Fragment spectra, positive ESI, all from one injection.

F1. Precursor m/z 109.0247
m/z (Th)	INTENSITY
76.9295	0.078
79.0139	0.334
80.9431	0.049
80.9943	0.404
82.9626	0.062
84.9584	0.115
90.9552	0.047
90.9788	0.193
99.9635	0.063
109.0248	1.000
Mass differences fit C2H4 to 80.9943, CH2O to 79.0139. Retention 21.9 min.

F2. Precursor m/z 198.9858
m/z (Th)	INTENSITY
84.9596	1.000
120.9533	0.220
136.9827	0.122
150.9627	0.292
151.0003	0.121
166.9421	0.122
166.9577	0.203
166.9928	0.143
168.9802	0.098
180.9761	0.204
Likely inorganic or metal-containing ion. (p = 0.65). Retention 18.7 min.

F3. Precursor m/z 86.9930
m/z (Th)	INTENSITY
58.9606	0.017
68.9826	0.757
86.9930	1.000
Likely inorganic or metal-containing ion. (p = 0.80). Retention 24.1 min.

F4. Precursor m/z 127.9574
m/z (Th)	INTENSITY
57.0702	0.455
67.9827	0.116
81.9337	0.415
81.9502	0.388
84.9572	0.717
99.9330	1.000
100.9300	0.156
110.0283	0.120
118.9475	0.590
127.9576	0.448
Likely inorganic or metal-containing ion. (p = 0.65). Retention 18.3 min.

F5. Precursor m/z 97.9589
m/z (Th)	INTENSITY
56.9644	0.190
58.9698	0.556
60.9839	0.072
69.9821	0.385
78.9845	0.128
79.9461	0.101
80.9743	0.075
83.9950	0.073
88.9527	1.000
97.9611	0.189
Likely inorganic or metal-containing ion. (p = 0.80). Retention 20.9 min.

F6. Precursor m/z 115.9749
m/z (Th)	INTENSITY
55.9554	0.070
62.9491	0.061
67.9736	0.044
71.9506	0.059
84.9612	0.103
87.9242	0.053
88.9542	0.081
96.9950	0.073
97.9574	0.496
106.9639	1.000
Likely inorganic or metal-containing ion. (p = 0.80). Retention 23.4 min.

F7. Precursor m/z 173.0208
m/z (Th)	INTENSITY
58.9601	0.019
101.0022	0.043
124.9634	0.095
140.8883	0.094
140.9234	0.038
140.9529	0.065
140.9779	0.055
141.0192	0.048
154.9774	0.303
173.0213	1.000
Likely inorganic or metal-containing ion. (p = 0.65). Retention 18.4 min.

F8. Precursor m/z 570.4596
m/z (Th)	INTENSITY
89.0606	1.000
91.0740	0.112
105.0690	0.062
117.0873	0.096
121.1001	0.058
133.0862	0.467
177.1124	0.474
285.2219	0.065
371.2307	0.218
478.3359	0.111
Ion formula probably C29H64NO9+. This spectrum alone may not be enough to confirm it. (p = 0.82). Retention 17.7 min.
Candidates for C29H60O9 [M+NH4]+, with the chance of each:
- CCCCCCCCCCCCCOCCOCCOCCOCCOCCOCCOCCOCCO 0.15
- not listed 0.85
Annotated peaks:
- 89.0606: C4H9O2+
- 133.0862: C6H13O3+
- 177.1124: C8H17O4+
- 285.2219: C20H29O+

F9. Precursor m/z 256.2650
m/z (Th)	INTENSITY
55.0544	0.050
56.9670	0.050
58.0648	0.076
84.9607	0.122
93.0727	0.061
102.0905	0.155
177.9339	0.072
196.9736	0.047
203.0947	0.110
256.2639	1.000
Ion formula probably C16H34NO+. A better scan would help confirm this. Retention 18.0 min.

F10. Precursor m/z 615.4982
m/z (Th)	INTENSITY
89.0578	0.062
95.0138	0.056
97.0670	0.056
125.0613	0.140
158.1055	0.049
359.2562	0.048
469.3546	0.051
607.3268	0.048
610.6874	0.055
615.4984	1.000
Unknown. Retention 18.0 min.

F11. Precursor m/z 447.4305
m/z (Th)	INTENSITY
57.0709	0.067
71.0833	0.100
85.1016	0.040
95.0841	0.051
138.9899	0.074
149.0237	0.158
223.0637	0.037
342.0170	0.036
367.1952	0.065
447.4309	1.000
Composition C27H56N2NaO+; not identified further. This ion alone may not settle the call. Retention 17.2 min.

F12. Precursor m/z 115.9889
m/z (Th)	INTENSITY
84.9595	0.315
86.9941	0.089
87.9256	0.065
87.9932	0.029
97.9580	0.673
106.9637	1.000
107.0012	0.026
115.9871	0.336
Likely inorganic or metal-containing ion. (p = 0.80). Retention 24.8 min.

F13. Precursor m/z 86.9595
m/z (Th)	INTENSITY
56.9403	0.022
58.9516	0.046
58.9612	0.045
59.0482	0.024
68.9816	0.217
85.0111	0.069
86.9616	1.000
Likely inorganic or metal-containing ion. (p = 0.80). Retention 18.7 min.

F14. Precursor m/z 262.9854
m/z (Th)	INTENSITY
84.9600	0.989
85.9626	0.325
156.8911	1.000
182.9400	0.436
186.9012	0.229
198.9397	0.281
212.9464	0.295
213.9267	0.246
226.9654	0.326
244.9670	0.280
Likely inorganic or metal-containing ion. (p = 0.65). Retention 18.6 min.

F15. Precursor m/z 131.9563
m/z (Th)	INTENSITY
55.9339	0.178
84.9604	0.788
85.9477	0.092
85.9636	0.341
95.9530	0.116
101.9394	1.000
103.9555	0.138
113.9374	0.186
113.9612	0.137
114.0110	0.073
Likely inorganic or metal-containing ion. (p = 0.80). Retention 22.9 min.

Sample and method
Sample origin: Mus musculus
Instrument: 6545 Q-TOF LC/MS
Study design: Bronchoalveolar lavage fluid from mice with or without induced acute respiratory distress syndrome (ARDS) was profiled by untargeted metabolomics. ARDS mice were treated with engineered extracellular vesicles carrying IL10 or IL4, compared with LPS-only and sham groups and healthy controls.
Latitude and longitude as deposited: 40.00 N, 83.02 W
Health: ARDS model
Extract: chloroform-methanol-water (1:3:1)
Treatment: LPS-induced ARDS, no EV
Material: bronchoalveolar lavage fluid
Project: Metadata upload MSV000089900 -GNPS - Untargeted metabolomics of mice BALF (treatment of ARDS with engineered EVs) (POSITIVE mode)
Keywords: BALF, Mouse, ARDS, Extracellular vesicles
Accession: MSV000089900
